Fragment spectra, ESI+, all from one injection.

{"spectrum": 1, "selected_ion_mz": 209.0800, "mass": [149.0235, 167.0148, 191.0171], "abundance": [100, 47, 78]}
Likely formula C11H12O4 ([M+H]+, ion C11H13O4+). Some main peaks are unassigned, so the spectrum may be mixed. RT 24.8 min.

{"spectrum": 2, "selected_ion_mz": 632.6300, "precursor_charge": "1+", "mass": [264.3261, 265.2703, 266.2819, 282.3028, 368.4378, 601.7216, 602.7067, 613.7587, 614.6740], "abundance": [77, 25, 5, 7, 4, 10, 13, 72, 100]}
Likely inorganic or metal-containing ion. This scan alone may not settle the call. Confidence 0.77. RT 24.4 min.

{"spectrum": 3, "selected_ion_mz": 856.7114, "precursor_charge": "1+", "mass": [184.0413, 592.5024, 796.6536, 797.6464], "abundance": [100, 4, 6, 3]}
Tentative composition C50H99NO7P+. This scan alone may not settle the call. Some main peaks are unassigned, so the spectrum may be mixed. RT 24.6 min.

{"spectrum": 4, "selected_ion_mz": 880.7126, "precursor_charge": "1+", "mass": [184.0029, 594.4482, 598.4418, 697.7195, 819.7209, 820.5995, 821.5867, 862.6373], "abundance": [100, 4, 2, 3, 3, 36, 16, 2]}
A weak lead: PC 44:2, C52H100NO8P, [M+H-H2O]+. Confidence 0.59. RT 24.7 min.

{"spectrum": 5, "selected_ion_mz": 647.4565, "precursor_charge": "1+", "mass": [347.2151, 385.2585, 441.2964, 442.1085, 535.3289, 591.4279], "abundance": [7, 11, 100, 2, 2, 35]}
Ion formula C42H64O3P+; adduct and structure open. This scan alone may not settle the call. RT 24.6 min.

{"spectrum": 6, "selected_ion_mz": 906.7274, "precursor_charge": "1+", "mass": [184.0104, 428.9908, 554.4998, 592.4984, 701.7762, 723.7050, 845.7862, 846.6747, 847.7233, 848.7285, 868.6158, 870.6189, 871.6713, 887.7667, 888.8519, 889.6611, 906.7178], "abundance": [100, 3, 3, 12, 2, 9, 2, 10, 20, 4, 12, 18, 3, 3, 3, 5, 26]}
Tentative composition C54H101NO7P+. This scan alone may not settle the call. Some main peaks are unassigned, so the spectrum may be mixed. RT 24.4 min.

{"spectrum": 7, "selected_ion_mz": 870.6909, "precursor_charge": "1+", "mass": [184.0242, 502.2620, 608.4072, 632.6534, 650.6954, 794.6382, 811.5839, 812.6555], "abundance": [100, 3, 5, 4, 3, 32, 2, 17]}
A weak lead: PC 42:2, C50H97NO8P, [M]+. This scan alone may not settle the call. Confidence 0.68. RT 24.3 min.

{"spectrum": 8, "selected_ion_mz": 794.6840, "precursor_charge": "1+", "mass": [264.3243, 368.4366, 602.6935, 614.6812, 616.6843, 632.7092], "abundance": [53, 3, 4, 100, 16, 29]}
Tentative composition C48H92NO7+. This scan alone may not settle the call. RT 24.3 min.

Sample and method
Organism or sample type: Homo sapiens
MS platform: LTQ Velos ETD
Method: LC-MS/MS lipidomics, positive mode
Material: blood plasma
Clinical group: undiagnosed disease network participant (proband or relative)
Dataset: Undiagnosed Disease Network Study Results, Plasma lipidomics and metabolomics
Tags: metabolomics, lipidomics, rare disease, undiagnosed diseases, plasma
